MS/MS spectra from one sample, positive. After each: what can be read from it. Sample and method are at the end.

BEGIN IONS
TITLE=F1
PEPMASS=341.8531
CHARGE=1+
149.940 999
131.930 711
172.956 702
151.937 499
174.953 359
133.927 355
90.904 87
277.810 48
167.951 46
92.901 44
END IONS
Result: Reads as inorganic or metal-containing ion. Retention time: 476 s.

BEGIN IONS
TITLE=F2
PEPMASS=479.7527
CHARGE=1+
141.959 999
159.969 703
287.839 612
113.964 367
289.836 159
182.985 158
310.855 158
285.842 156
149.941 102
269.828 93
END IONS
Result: Reads as inorganic or metal-containing ion. Retention time: 477 s.

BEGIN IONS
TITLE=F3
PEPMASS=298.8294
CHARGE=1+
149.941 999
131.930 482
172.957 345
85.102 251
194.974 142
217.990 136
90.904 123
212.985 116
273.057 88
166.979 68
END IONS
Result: Reads as inorganic or metal-containing ion. Retention time: 479 s.

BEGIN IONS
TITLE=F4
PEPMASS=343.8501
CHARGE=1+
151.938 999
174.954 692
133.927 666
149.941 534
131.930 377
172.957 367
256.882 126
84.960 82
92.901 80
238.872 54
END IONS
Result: Reads as inorganic or metal-containing ion. Retention time: 480 s.

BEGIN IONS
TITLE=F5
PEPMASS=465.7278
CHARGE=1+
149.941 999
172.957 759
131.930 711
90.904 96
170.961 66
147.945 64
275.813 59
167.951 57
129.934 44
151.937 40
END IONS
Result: Reads as inorganic or metal-containing ion. Retention time: 480 s.

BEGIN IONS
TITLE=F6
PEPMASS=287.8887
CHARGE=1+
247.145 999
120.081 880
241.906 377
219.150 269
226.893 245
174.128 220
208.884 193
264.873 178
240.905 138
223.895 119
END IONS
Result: No confident formula. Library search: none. Retention time: 483 s.

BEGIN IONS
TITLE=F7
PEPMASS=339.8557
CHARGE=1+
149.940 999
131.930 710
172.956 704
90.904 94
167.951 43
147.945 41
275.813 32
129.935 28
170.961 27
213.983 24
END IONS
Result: Reads as inorganic or metal-containing ion. Retention time: 483 s.

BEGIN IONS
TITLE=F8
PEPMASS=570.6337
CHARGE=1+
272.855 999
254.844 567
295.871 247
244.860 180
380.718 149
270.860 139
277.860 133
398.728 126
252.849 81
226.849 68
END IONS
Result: Reads as inorganic or metal-containing ion. Retention time: 484 s.

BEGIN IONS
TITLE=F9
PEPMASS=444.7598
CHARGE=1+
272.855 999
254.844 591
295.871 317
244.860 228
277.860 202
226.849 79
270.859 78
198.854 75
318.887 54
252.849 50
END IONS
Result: Reads as inorganic or metal-containing ion. Retention time: 486 s.

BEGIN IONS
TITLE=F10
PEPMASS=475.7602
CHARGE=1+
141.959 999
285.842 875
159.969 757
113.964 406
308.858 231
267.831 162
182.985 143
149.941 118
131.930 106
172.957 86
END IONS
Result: Reads as inorganic or metal-containing ion. Retention time: 487 s.

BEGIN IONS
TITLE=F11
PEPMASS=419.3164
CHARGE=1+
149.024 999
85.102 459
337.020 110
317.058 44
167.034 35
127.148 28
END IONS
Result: Tentatively Diisononyl phthalate, CC(C)CCCCCCOC(=O)c1ccccc1C(=O)OCCCCCCC(C)C or a related isomer (C26H42O4, [M+H]+). Class: Benzene and substituted derivatives. Retention time: 487 s.
Possible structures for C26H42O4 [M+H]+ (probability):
  Diisononyl phthalate, CC(C)CCCCCCOC(=O)c1ccccc1C(=O)OCCCCCCC(C)C: 0.52
  Bis(3,5,5-trimethylhexyl) phthalate, CC(CCOC(=O)c1ccccc1C(=O)OCCC(C)CC(C)(C)C)CC(C)(C)C: 0.06
  Dinonyl phthalate, CCCCCCCCCOC(=O)c1ccccc1C(=O)OCCCCCCCCC: 0.05
  not listed: 0.37
Peaks:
  m/z 85.102 C6H13+
  m/z 149.024 C8H5O3+

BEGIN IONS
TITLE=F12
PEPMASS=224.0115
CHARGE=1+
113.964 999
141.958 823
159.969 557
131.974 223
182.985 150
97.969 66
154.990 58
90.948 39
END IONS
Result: Reads as inorganic or metal-containing ion. Retention time: 488 s.

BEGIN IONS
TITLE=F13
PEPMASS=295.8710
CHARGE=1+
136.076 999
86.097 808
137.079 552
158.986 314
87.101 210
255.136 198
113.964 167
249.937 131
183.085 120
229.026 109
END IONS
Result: Low-mass fragments fit 86.097 C5H12N+. Often a marker: 86.097 (leucine or isoleucine immonium); isomers are possible. No confident formula. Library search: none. Retention time: 493 s.

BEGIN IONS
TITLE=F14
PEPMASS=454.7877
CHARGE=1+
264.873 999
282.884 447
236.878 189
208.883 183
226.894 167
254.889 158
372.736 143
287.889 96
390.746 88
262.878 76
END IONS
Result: Reads as inorganic or metal-containing ion. Retention time: 497 s.

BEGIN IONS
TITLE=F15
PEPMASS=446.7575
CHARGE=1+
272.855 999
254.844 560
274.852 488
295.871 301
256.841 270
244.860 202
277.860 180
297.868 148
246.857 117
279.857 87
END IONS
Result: Reads as inorganic or metal-containing ion. Retention time: 498 s.

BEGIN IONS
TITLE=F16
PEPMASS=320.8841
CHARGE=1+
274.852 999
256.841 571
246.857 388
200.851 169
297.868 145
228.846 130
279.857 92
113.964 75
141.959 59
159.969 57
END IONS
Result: Reads as inorganic or metal-containing ion. Retention time: 500 s.

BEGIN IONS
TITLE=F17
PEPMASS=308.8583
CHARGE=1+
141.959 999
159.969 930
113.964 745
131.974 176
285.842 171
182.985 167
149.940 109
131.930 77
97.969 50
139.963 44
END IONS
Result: Reads as inorganic or metal-containing ion. Retention time: 505 s.

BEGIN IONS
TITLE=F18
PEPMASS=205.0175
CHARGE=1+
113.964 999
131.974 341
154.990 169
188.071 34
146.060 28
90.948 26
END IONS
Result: Reads as inorganic or metal-containing ion. Retention time: 506 s.

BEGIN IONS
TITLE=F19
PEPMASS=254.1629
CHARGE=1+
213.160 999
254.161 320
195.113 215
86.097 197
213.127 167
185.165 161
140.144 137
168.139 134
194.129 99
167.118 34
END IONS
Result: Tentative composition C11H20N5O2+. Retention time: 507 s.

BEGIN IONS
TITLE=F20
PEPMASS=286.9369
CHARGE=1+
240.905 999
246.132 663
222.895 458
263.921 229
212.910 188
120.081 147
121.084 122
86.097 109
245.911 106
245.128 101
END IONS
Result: Low-mass fragments fit 86.097 C5H12N+. No confident formula. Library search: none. Retention time: 516 s.

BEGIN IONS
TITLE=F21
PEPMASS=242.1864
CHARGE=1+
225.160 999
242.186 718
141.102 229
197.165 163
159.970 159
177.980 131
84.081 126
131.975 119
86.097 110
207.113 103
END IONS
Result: Ion C12H24N3O2+, likely [M+H]+ of C12H23N3O2; structure open. Retention time: 517 s.
Possible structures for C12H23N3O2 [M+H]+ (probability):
  3-(4-aminobutyl)-6-(2-methylpropyl)piperazine-2,5-dione, CC(C)CC1NC(=O)C(CCCCN)NC1=O: 0.22
  3-(4-aminobutyl)-6-[(2S)-butan-2-yl]piperazine-2,5-dione, CCC(C)C1NC(=O)C(CCCCN)NC1=O (in silico): 0.10
  not listed: 0.68
Peaks:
  m/z 84.081 C5H10N+
  m/z 86.097 C5H12N+
  m/z 141.102 C7H13N2O+
  m/z 197.165 C11H21N2O+
  m/z 225.160 C12H21N2O2+
  m/z 242.186 C12H24N3O2+ precursor

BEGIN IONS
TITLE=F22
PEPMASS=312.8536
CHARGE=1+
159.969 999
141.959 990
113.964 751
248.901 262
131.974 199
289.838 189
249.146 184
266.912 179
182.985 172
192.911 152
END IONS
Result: Reads as inorganic or metal-containing ion. Retention time: 522 s.

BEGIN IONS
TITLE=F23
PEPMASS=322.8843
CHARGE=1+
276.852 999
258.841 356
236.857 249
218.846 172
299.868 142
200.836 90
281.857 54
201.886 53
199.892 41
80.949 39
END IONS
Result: Reads as inorganic or metal-containing ion. Retention time: 523 s.

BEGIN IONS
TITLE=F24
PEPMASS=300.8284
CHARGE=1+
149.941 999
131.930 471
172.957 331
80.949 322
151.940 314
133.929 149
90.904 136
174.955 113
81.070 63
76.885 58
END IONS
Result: Reads as inorganic or metal-containing ion. Retention time: 526 s.

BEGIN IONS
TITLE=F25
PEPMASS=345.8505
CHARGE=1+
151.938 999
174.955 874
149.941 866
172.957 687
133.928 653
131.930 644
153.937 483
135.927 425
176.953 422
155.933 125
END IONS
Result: Reads as inorganic or metal-containing ion. Retention time: 526 s.

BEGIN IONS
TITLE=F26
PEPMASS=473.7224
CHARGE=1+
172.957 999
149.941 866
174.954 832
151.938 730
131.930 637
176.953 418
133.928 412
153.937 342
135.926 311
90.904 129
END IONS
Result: Reads as inorganic or metal-containing ion. Retention time: 528 s.

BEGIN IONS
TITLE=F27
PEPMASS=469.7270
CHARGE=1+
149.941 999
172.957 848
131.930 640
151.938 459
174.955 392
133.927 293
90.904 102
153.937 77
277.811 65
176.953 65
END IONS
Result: Reads as inorganic or metal-containing ion. Retention time: 528 s.

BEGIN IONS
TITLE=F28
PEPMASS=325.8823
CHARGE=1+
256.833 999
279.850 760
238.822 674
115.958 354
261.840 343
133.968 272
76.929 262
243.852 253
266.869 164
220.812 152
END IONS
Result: Reads as inorganic or metal-containing ion. Retention time: 529 s.

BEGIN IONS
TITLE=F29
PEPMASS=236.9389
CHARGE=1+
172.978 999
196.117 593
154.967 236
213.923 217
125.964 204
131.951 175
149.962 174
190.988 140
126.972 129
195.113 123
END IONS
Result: Reads as inorganic or metal-containing ion. Retention time: 536 s.

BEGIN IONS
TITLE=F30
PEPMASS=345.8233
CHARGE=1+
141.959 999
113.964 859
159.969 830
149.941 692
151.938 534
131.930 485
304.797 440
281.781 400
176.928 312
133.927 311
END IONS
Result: Reads as inorganic or metal-containing ion. Retention time: 537 s.

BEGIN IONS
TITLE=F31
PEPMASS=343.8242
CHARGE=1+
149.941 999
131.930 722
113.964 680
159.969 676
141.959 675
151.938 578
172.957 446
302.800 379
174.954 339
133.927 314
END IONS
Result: Reads as inorganic or metal-containing ion. Retention time: 538 s.

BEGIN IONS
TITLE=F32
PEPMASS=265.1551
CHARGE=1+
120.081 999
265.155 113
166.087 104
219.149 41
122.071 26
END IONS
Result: Likely Phenylalanylvaline, CC(C)C(NC(=O)C(N)Cc1ccccc1)C(=O)O or a close isomer (C14H20N2O3, [M+H]+). Class: Carboxylic acids and derivatives. Retention time: 538 s.
Possible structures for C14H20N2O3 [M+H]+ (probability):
  Phenylalanylvaline, CC(C)C(NC(=O)C(N)Cc1ccccc1)C(=O)O: 0.40
  not listed: 0.60
Peaks:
  m/z 120.081 C8H10N+
  m/z 166.087 C9H12NO2+
  m/z 219.149 C13H19N2O+
  m/z 265.155 C14H21N2O3+ precursor

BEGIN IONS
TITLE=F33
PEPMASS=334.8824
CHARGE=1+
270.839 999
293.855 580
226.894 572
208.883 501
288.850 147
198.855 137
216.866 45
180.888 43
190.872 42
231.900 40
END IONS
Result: Reads as inorganic or metal-containing ion. Retention time: 539 s.

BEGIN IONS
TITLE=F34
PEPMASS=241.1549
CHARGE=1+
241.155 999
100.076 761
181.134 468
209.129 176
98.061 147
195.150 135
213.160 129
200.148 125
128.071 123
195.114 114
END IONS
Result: Ion C12H21N2O3+, likely [M+H]+ of C12H20N2O3; structure open. Class: Carboxylic acids and derivatives. Retention time: 549 s.
Possible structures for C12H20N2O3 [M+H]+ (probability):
  Gallaecimonamide B, COC12CCCN1C(=O)C(CC(C)C)NC2=O: 0.21
  Methylcordysinin A, COC1CCC2C(=O)NC(CC(C)C)C(=O)N12: 0.13
  not listed: 0.66
Peaks:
  m/z 98.061 C5H8NO+
  m/z 100.076 C5H10NO+
  m/z 128.071 C6H10NO2+
  m/z 181.134 C10H17N2O+
  m/z 195.114 C10H15N2O2+
  m/z 195.150 C11H19N2O+
  m/z 209.129 C11H17N2O2+
  m/z 213.160 C11H21N2O2+
  m/z 241.155 C12H21N2O3+ precursor

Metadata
Mass spectrometer: Q Exactive
Method: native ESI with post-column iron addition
Extract: PPL SPE, not acidified
Run type: medium control
Medium: iron-free medium
Dataset: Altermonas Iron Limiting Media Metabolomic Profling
